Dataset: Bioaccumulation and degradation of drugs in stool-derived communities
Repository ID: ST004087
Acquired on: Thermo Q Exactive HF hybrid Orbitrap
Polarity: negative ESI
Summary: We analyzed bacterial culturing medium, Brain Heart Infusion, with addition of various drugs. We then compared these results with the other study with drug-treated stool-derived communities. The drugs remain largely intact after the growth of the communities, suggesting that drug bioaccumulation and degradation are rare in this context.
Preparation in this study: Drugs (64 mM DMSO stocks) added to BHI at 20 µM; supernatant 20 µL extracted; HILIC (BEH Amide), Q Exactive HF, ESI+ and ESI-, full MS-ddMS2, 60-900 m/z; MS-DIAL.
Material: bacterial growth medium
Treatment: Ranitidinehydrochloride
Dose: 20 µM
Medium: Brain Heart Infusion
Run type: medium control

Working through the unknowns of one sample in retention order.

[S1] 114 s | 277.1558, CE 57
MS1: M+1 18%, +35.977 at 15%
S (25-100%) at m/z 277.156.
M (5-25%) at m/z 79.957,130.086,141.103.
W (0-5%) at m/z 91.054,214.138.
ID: [M-H]- of C15H22N2O3; a weak lead is H-Phe-Leu-OH, CC(C)CC(NC(=O)C(N)Cc1ccccc1)C(=O)O or something close to it. Likely class: Carboxylic acids and derivatives.
Chance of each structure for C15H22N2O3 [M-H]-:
  H-Phe-Leu-OH, CC(C)CC(NC(=O)C(N)Cc1ccccc1)C(=O)O: 0.17
  Phenylalanylisoleucine, CCC(C)C(NC(=O)C(N)Cc1ccccc1)C(=O)O: 0.12
  something else: 0.71
Peak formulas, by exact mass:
  277.156 C15H21N2O3- (precursor)
  141.103 C7H13N2O-
  130.086 C6H12NO2-
  91.054 C7H7-

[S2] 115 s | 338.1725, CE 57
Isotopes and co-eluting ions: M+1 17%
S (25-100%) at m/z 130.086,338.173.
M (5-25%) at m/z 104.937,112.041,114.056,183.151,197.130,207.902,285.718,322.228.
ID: Tentative composition C16H24N3O5-.
Peak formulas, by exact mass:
  338.173 C16H24N3O5- (precursor)
  197.130 C15H17-
  183.151 C10H19N2O-
  130.086 C6H12NO2-
  114.056 C5H8NO2-
  112.041 C5H6NO2-

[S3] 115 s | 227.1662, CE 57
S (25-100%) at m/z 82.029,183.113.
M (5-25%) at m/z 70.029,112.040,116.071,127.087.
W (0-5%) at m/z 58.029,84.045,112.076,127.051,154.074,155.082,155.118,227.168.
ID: No confident match or formula. The spectrum may be mixed.
